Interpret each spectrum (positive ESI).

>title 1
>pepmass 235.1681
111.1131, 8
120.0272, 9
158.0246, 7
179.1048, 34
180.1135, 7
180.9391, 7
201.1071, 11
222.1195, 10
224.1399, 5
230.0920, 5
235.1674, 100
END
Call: Tentative composition C15H23O2+. A better scan would help confirm this. Eluted at 343 s.

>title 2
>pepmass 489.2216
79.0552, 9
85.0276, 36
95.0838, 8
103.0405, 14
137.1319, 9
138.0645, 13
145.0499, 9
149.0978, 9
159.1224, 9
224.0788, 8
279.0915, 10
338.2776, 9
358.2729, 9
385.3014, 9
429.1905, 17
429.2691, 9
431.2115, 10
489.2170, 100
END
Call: Small ions: 79.0552 C6H7+. Eluted at 348 s.

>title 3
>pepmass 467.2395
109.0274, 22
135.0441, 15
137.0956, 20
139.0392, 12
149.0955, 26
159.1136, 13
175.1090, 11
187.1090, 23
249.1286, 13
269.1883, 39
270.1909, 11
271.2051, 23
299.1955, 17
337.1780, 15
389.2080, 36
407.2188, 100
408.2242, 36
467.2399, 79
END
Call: Tentative composition C28H35O6+. A better scan would help confirm this. Estimated probability 0.50. Eluted at 348 s.
Peak assignments: 467.2399: C28H35O6+ precursor | 407.2188: C26H31O4+ loss of C2H4O2 | 337.1780: C22H25O3+ | 271.2051: C19H27O+ | 269.1883: C19H25O+ | 249.1286: C18H17O+ | 149.0955: C10H13O+ | 139.0392: C7H7O3+ | 137.0956: C9H13O+ | 135.0441: C8H7O2+ | 109.0274: C6H5O2+
Ranked candidates for C28H34O6 [M+H]+: 9% Epoxyazadiradione, CC(=O)OC1CC2C(C)(C)C(=O)C=CC2(C)C2CCC3(C)C(c4ccoc4)C(=O)C4OC43C12C | 3% Deoxygedunin, CC(=O)OC1CC2C(C)(C)C(=O)C=CC2(C)C2CCC3(C)C(=CC(=O)OC3c3ccoc3)C12C | 88% other

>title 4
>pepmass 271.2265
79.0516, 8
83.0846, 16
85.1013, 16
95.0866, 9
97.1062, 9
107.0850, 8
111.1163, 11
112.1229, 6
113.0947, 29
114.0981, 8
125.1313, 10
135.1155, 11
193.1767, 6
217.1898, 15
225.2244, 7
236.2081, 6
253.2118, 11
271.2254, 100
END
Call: The ion is C16H31O3+. Eluted at 350 s.

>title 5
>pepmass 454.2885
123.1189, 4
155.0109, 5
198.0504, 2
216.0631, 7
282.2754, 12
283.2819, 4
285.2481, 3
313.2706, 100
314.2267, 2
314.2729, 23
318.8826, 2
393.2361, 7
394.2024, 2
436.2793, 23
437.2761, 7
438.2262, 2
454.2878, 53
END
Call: Neutral losses: H2O to 436.2793, C2H8NO4P to 313.2706. Eluted at 356 s.

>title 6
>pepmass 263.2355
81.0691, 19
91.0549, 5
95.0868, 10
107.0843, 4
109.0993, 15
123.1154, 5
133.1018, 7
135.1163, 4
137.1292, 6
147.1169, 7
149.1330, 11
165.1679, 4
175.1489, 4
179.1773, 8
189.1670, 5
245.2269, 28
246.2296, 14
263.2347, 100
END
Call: Likely formula C18H32O2 ([M+H-H2O]+, ion C18H31O+). Class: Fatty Acyls. Estimated probability 0.78. Eluted at 357 s.
Peak assignments: 263.2347: C18H31O+ precursor | 245.2269: C18H29+ loss of H2O | 175.1489: C13H19+ loss of C5H12O | 149.1330: C11H17+ | 147.1169: C11H15+ | 135.1163: C10H15+ | 133.1018: C10H13+ | 107.0843: C8H11+ | 95.0868: C7H11+ | 91.0549: C7H7+ | 81.0691: C6H9+

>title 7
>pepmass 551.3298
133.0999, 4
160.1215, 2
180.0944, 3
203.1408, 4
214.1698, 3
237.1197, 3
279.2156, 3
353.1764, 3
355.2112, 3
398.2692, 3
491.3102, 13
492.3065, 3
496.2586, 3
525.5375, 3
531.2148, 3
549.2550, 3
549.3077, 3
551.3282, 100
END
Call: Neutral losses: C2H4O2 to 491.3102. Eluted at 357 s.

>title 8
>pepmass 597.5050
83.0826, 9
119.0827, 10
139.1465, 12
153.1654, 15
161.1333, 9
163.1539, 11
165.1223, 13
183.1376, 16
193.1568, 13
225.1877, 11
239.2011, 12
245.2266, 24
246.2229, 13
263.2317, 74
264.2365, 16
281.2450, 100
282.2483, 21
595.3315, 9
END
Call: Tentative composition C36H69O6+. A better scan would help confirm this. Much of the strong signal is not assigned to this ion. Eluted at 358 s.

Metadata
Species: Homo sapiens
MS platform: impact
This injection: material: feces; method: C18 reverse phase, ESI positive, Maxis Impact HD; extract: ethanol-water (9:1); time: day 6; clinical group: healthy
Data set: Malawi Legume Study
